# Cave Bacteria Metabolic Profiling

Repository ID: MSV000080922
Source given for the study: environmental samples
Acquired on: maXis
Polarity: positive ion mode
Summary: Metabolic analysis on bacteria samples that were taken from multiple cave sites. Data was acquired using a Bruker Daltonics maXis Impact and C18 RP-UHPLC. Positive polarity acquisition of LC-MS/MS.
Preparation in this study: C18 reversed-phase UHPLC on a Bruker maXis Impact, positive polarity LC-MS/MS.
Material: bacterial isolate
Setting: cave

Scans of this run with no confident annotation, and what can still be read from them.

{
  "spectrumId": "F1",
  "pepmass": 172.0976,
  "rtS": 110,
  "data": [[86.0598,4,"C4H8NO+"],[86.9918,4],[87.0451,100,"C4H7O2+"],[88.0470,5],[91.0558,4,"C7H7+"],[100.0761,5,"C5H10NO+"],[105.0345,5,"C7H5O+"],[110.0587,5,"C6H8NO+"],[112.0765,41,"C6H10NO+"],[113.0969,4,"C7H13O+"],[117.0759,5],[120.0433,6,"C7H6NO+"],[126.0903,9,"C7H12NO+"],[127.1092,4],[131.0682,4],[144.0805,4],[145.0733,4],[152.1045,5],[153.0646,5],[155.1225,5],[156.0796,4],[158.0751,4]]
}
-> Tentative composition C8H14NO3+. Estimated probability 0.67.

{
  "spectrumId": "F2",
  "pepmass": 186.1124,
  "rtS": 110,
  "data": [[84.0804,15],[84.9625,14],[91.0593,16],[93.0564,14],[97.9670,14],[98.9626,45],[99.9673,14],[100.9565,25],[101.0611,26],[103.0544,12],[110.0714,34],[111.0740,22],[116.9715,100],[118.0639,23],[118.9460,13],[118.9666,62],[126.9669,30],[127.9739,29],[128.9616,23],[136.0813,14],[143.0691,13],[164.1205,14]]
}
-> Tentative composition C9H16NO3+. Much of the strong signal is not assigned to this ion.

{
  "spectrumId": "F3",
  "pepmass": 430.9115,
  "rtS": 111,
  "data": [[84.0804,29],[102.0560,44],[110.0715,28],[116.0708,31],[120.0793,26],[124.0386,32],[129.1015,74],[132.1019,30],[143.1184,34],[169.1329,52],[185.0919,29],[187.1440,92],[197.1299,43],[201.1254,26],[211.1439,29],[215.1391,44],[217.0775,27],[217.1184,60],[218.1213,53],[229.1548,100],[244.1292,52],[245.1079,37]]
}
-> Low-mass fragments fit 116.0708 C5H10NO2+, 102.0560 C4H8NO2+, 84.0804 C5H10N+. No confident formula. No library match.

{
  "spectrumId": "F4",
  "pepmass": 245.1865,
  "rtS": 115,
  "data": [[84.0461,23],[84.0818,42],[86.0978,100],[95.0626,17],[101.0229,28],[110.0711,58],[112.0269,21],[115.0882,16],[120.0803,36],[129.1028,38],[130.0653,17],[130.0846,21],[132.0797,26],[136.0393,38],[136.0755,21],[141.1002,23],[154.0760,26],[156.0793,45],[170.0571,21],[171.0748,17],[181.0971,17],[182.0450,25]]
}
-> Low-mass fragments fit 115.0882 C5H11N2O+, 86.0978 C5H12N+, 84.0818 C5H10N+, 84.0461 C4H6NO+. Formula candidates: C12H25N2O3+ (score 0.24, explains 61%). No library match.

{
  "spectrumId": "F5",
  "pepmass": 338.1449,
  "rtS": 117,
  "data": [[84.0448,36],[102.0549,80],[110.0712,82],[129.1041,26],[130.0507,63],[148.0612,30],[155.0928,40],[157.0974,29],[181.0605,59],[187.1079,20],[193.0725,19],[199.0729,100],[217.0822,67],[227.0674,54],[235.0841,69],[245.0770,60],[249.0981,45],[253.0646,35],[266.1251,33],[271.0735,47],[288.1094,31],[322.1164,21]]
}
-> Low-mass fragments fit 129.1041 C6H13N2O+, 102.0549 C4H8NO2+. Formula candidates: C14H20N5O5+ (score 0.12, explains 91%). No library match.

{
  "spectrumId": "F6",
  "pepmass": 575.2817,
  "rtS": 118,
  "data": [[101.0705,13,"C4H9N2O+"],[102.0553,14,"C4H8NO2+"],[120.0813,51,"C8H10N+"],[126.0550,14,"C6H8NO2+"],[187.1093,17,"C8H15N2O3+"],[195.1122,15,"C10H15N2O2+"],[199.1087,41,"C9H15N2O3+"],[216.0981,20,"C8H14N3O4+"],[217.0824,32],[217.1330,77,"C13H17N2O+"],[218.1368,21],[226.1186,43,"C10H16N3O3+"],[227.1024,58],[245.1288,63,"C14H17N2O2+"],[314.1343,23],[323.1690,14],[331.1602,91],[332.1652,14],[428.2144,100],[429.2172,33],[470.2379,20,"C24H32N5O5+"],[575.2836,46,"precursor"]]
}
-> [M+H]+ of C27H38N6O8; probably NC(=O)CCC(NC(=O)C1CCCN1C(=O)C1CCCN1C(=O)C(N)Cc1ccccc1)C(=O)NC(CO)C(=O)O or a near isomer. Estimated probability 0.74.
Candidates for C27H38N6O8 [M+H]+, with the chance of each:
  0.74 NC(=O)CCC(NC(=O)C1CCCN1C(=O)C1CCCN1C(=O)C(N)Cc1ccccc1)C(=O)NC(CO)C(=O)O
  0.26 not listed

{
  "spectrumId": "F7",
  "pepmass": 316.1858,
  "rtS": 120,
  "data": [[84.0448,13,"C4H6NO+"],[84.0804,13,"C5H10N+"],[86.0971,18,"C5H12N+"],[102.0541,11,"C4H8NO2+"],[110.0716,15,"C5H8N3+"],[115.0878,11,"C5H11N2O+"],[116.0712,49,"C5H10NO2+"],[120.0808,16,"C8H10N+"],[126.0925,13,"C7H12NO+"],[127.0876,16,"C6H11N2O+"],[128.1066,20,"C7H14NO+"],[129.1025,18,"C6H13N2O+"],[130.0643,25,"C9H8N+"],[132.0831,11],[136.0771,20,"C8H10NO+"],[142.0853,17,"C7H12NO2+"],[156.0754,12,"C6H10N3O2+"],[170.0605,11,"C11H8NO+"],[173.1290,100,"C8H17N2O2+"],[188.0693,13,"C11H10NO2+"],[244.1689,13],[253.0632,12]]
}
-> Likely formula C14H25N3O5 ([M+H]+, ion C14H26N3O5+). A better scan would help confirm this. Estimated probability 0.83.

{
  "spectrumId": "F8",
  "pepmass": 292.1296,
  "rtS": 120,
  "data": [[110.0724,7,"C5H8N3+"],[115.0511,7,"C4H7N2O2+"],[118.0665,17,"C8H8N+"],[119.0532,8],[120.0820,16,"C8H10N+"],[129.1008,8,"C6H13N2O+"],[130.0656,18,"C9H8N+"],[132.0808,20,"C9H10N+"],[136.0817,6],[142.0648,7,"C10H8N+"],[144.0814,22,"C10H10N+"],[146.0610,79,"C9H8NO+"],[146.1098,6],[147.0622,6],[158.0625,7],[159.0910,19,"C10H11N2+"],[169.0786,7],[170.0595,17,"C11H8NO+"],[188.0713,100,"C11H10NO2+"],[189.0735,12],[205.0983,7,"C11H13N2O2+"],[232.0936,7]]
}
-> [M+H]+ of C14H17N3O4; a weak lead is NC(CO)C(=O)NC(Cc1c[nH]c2ccccc12)C(=O)O or something close to it. Estimated probability 0.65.
Candidates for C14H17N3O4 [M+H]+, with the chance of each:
  0.65 NC(CO)C(=O)NC(Cc1c[nH]c2ccccc12)C(=O)O
  0.35 not listed

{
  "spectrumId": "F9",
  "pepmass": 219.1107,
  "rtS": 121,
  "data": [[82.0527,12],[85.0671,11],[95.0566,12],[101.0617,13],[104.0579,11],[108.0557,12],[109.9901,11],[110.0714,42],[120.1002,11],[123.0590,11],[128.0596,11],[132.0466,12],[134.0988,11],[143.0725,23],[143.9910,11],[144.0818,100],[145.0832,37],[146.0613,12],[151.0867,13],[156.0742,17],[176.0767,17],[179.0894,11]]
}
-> Tentative composition C12H15N2O2+. A better scan would help confirm this.

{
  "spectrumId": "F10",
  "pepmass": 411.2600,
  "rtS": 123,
  "data": [[116.0708,19,"C5H10NO2+"],[129.1020,2],[144.0799,3],[169.1314,2],[171.1499,9,"C9H19N2O+"],[197.1290,5,"C10H17N2O2+"],[199.1432,3],[213.1239,100,"C10H17N2O3+"],[214.1270,13]]
}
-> [M+H]+ of C20H34N4O5; probably CC(C)C(N)C(=O)NC(C(=O)N1CCCC1C(=O)N1CCCC1C(=O)O)C(C)C or a near isomer. Estimated probability 0.77.
Candidates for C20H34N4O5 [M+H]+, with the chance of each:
  0.77 CC(C)C(N)C(=O)NC(C(=O)N1CCCC1C(=O)N1CCCC1C(=O)O)C(C)C
  0.23 not listed

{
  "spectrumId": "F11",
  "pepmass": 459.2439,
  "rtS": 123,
  "data": [[86.0964,8,"C5H12N+"],[102.0546,4,"C4H8NO2+"],[107.0492,5,"C7H7O+"],[129.0659,7,"C5H9N2O2+"],[130.0504,4,"C5H8NO3+"],[136.0761,25,"C8H10NO+"],[147.0444,5,"C9H7O2+"],[155.0818,18,"C7H11N2O2+"],[187.1451,13,"C9H19N2O2+"],[197.1288,46,"C10H17N2O2+"],[198.1302,7],[199.1091,5,"C9H15N2O3+"],[201.1246,6,"C9H17N2O3+"],[215.1386,24,"C10H19N2O3+"],[217.1181,70,"C9H17N2O4+"],[218.1219,10],[233.1278,9,"C13H17N2O2+"],[245.1125,28,"C10H17N2O5+"],[246.1154,4],[261.1233,100],[262.1265,18],[288.1176,4,"C11H18N3O6+"]]
}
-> Likely formula C20H34N4O8 ([M+H]+, ion C20H35N4O8+). A better scan would help confirm this. Estimated probability 0.90.
Candidates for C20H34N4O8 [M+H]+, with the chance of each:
  0.08 CCC(C)C(NC(=O)C(N)CCC(=O)O)C(=O)N1CCCC1C(=O)NC(C(=O)O)C(C)O (in silico)
  0.05 CC(C)CC(NC(=O)C(N)CCC(=O)O)C(=O)N1CCCC1C(=O)NC(C(=O)O)C(C)O (in silico)
  0.87 not listed

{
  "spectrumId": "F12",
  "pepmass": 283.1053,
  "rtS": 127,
  "data": [[102.0555,21,"C4H8NO2+"],[110.0709,100],[111.0722,20],[112.0881,52],[113.0950,16,"C7H13O+"],[115.0870,20,"C5H11N2O+"],[116.0712,26,"C5H10NO2+"],[125.0695,18],[129.1031,26,"C6H13N2O+"],[150.0232,16],[155.0821,23],[166.0627,16,"C10H9NNa+"],[175.1199,16],[176.0828,22],[176.1252,17],[195.0697,17],[221.0632,17],[223.0460,18,"C11H8N2NaO2+"],[227.1249,22],[244.1692,17],[252.0872,19],[269.0616,16]]
}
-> [M+Na]+ of C14H16N2O3; probably cyclo(tyrosyl-prolyl), O=C1NC(Cc2ccc(O)cc2)C(=O)N2CCCC12 or a near isomer. This ion alone may not settle the call. Estimated probability 0.81.

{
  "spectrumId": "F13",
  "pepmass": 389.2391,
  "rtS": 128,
  "data": [[84.0815,23,"C5H10N+"],[86.0964,23,"C5H12N+"],[110.0712,18,"C5H8N3+"],[118.0862,13,"C5H12NO2+"],[120.0660,23,"C4H10NO3+"],[129.1027,100,"C6H13N2O+"],[131.0798,13,"C5H11N2O2+"],[143.1210,31],[144.0806,12,"C10H10N+"],[155.0839,12,"C12H11+"],[157.0975,36,"C7H13N2O2+"],[171.1124,49,"C8H15N2O2+"],[175.1183,11,"C6H15N4O2+"],[197.1285,32,"C10H17N2O2+"],[201.1223,30,"C9H17N2O3+"],[211.1069,11,"C10H15N2O3+"],[219.1340,25,"C9H19N2O4+"],[225.1596,11,"C12H21N2O2+"],[229.1550,47,"C11H21N2O3+"],[258.1460,24],[274.1884,22],[317.0839,14]]
}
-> Likely formula C17H32N4O6 ([M+H]+, ion C17H33N4O6+). A better scan would help confirm this. Estimated probability 0.83.

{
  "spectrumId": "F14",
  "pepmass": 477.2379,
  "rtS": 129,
  "data": [[113.0710,3],[120.0804,5,"C8H10N+"],[124.0392,7,"C6H6NO2+"],[129.1021,4],[144.0817,20,"C10H10N+"],[150.0555,39,"C8H8NO2+"],[151.0634,45],[152.0675,4],[155.0839,4],[157.0983,30,"C7H13N2O2+"],[167.0808,5,"C8H11N2O2+"],[168.0661,24,"C8H10NO3+"],[185.0930,7,"C8H13N2O3+"],[214.0537,27,"C9H12NO3S+"],[215.0565,6],[217.0984,13],[218.1006,5],[229.1550,100,"C11H21N2O3+"],[230.1580,14],[249.0908,19],[283.1046,6],[312.1907,3]]
}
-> Likely formula C20H36N4O7S ([M+H]+, ion C20H37N4O7S+). Class: Polypeptides. Estimated probability 0.89.
Candidates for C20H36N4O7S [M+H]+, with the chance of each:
  0.08 CCC(C)C(NC(=O)C1CCCN1C(=O)C(CCS(C)=O)NC(=O)C(N)C(C)O)C(=O)O (in silico)
  0.03 CC(C)CC(NC(=O)C1CCCN1C(=O)C(CCS(C)=O)NC(=O)C(N)C(C)O)C(=O)O (in silico)
  0.89 not listed

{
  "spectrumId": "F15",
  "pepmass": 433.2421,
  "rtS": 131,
  "data": [[110.0725,4,"C5H8N3+"],[129.1021,3,"C6H13N2O+"],[130.0486,3],[136.0764,3,"C8H10NO+"],[138.0530,21,"C5H9NNaO2+"],[150.0515,4],[173.1295,10],[201.1259,3],[229.1529,6],[235.1068,13],[236.1092,3],[237.1196,3],[239.1382,24],[240.1371,4],[261.1265,5],[290.1868,3],[318.1781,5],[320.1931,3,"C15H27N3NaO3+"],[336.1899,58],[337.1923,11],[389.2488,3,"C19H34N4NaO3+"],[433.2423,100,"precursor"]]
}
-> [M+Na]+ of C20H34N4O5; a weak lead is CC(C)C(N)C(=O)NC(C(=O)N1CCCC1C(=O)N1CCCC1C(=O)O)C(C)C or something close to it. Estimated probability 0.52.
Candidates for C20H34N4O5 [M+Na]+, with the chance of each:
  0.23 CC(C)C(N)C(=O)NC(C(=O)N1CCCC1C(=O)N1CCCC1C(=O)O)C(C)C
  0.77 not listed

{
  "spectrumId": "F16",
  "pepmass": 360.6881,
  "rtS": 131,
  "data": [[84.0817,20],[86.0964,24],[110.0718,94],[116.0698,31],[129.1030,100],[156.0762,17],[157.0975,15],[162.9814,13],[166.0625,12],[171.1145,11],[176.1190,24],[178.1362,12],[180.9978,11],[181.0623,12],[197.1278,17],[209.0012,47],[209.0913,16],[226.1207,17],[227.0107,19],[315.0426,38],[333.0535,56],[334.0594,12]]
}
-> Low-mass fragments fit 116.0698 C5H10NO2+, 86.0964 C5H12N+, 84.0817 C5H10N+. No confident formula. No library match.

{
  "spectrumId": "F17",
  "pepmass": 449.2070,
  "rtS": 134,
  "data": [[104.0535,46,"C4H10NS+"],[112.0766,11,"C6H10NO+"],[116.0711,56,"C5H10NO2+"],[130.0869,53,"C6H12NO2+"],[136.0782,7,"C5H14NOS+"],[141.0665,33,"C6H9N2O2+"],[157.0975,31,"C7H13N2O2+"],[159.0774,7,"C6H11N2O3+"],[173.1287,20,"C8H17N2O2+"],[175.1085,56,"C7H15N2O3+"],[185.0930,100,"C8H13N2O3+"],[186.0966,11],[187.1461,8],[197.1303,9],[199.1096,8],[201.1247,10,"C9H17N2O3+"],[203.1033,47,"C8H15N2O4+"],[205.1015,13],[244.1115,12],[247.1124,36],[288.1373,6],[316.1318,9]]
}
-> [M+H]+ of C18H32N4O7S; a weak lead is CSCCC(NC(=O)C(NC(=O)C(N)C(C)O)C(C)O)C(=O)N1CCCC1C(=O)O or something close to it. Class: Carboxylic acids and derivatives. Estimated probability 0.58.
Candidates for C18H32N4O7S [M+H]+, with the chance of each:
  0.58 CSCCC(NC(=O)C(NC(=O)C(N)C(C)O)C(C)O)C(=O)N1CCCC1C(=O)O
  0.42 not listed

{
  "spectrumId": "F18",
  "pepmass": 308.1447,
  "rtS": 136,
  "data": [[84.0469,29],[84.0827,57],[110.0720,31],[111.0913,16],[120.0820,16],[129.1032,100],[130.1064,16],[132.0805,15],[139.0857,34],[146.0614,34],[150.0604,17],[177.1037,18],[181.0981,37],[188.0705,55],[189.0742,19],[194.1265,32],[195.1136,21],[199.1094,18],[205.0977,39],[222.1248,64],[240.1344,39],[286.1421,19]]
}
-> Low-mass fragments fit 84.0827 C5H10N+. No confident formula. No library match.

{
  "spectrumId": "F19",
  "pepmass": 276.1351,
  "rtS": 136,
  "data": [[93.0447,15,"C5H5N2+"],[103.0533,13,"C8H7+"],[110.0712,100,"C5H8N3+"],[112.0871,14,"C5H10N3+"],[118.0665,18,"C8H8N+"],[120.0813,35,"C8H10N+"],[128.0686,16],[129.1043,24],[130.0651,65,"C9H8N+"],[131.0693,11],[136.0776,14,"C8H10NO+"],[144.0815,21,"C10H10N+"],[146.0610,72,"C9H8NO+"],[147.0637,20],[155.0937,13],[159.0937,12],[170.0588,18,"C11H8NO+"],[188.0722,95,"C11H10NO2+"],[189.0733,16],[209.1009,12],[227.1145,17],[249.0949,11]]
}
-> Likely formula C14H17N3O3 ([M+H]+, ion C14H18N3O3+). Class: Carboxylic acids and derivatives. Estimated probability 0.83.
Candidates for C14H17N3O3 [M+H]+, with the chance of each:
  0.38 Alanyl-tryptophan, CC(N)C(=O)NC(Cc1c[nH]c2ccccc12)C(=O)O
  0.03 2-(3-aminopropanoylamino)-3-(1H-indol-3-yl)propanoic acid, NCCC(=O)NC(Cc1c[nH]c2ccccc12)C(=O)O (in silico)
  0.59 not listed

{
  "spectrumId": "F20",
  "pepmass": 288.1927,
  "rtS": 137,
  "data": [[86.0967,45,"C5H12N+"],[103.0537,8,"C8H7+"],[110.0731,34],[116.0694,11,"C5H10NO2+"],[120.0807,26,"C8H10N+"],[121.0854,14,"C5H13O3+"],[129.1034,9,"C6H13N2O+"],[130.0654,11,"C9H8N+"],[133.0640,8,"C9H9O+"],[136.0766,11,"C8H10NO+"],[137.0771,7],[143.1185,100,"C7H15N2O+"],[144.1231,9],[166.0669,12],[167.1171,9,"C9H15N2O+"],[171.1085,8],[173.1241,10],[182.0860,14],[192.0917,9],[195.1105,11],[199.1098,10],[227.1057,11]]
}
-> Likely formula C13H25N3O4 ([M+H]+, ion C13H26N3O4+). A better scan would help confirm this. Estimated probability 0.83.
Candidates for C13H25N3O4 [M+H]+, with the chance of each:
  0.11 Ile-Gly-Val, CCC(C)C(N)C(=O)NCC(=O)NC(C(=O)O)C(C)C
  0.89 not listed

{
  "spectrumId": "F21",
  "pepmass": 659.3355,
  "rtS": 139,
  "data": [[132.0766,35,"C4H10N3O2+"],[171.1134,52,"C8H15N2O2+"],[214.1202,34],[226.0826,50],[243.1083,94],[258.1096,53],[259.0956,35],[270.1818,32,"C13H24N3O3+"],[271.1408,38],[276.1185,49],[339.2024,32],[355.1255,44],[356.1146,34],[373.1330,48],[384.2262,61],[390.1601,77],[391.1644,35],[400.1860,28],[401.2474,47],[495.2565,36],[642.3102,36,"C27H44N7O11+"],[659.3344,100,"precursor"]]
}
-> Likely formula C27H46N8O11 ([M+H]+, ion C27H47N8O11+). Estimated probability 0.86.
Candidates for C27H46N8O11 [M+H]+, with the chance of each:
  0.16 CCC(C)C(N)C(=O)NCC(=O)NC(C(=O)NC(CC(N)=O)C(=O)NC(CCC(N)=O)C(=O)NC(CCC(=O)O)C(=O)O)C(C)C (in silico)
  0.84 not listed

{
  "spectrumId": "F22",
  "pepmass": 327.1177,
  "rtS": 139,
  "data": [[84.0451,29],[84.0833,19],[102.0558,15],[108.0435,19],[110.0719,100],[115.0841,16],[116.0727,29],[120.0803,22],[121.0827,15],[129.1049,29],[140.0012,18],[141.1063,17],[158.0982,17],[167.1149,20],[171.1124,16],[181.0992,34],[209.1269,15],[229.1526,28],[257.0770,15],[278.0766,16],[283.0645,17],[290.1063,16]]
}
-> Low-mass fragments fit 102.0558 C4H8NO2+, 84.0451 C4H6NO+. No confident formula. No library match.
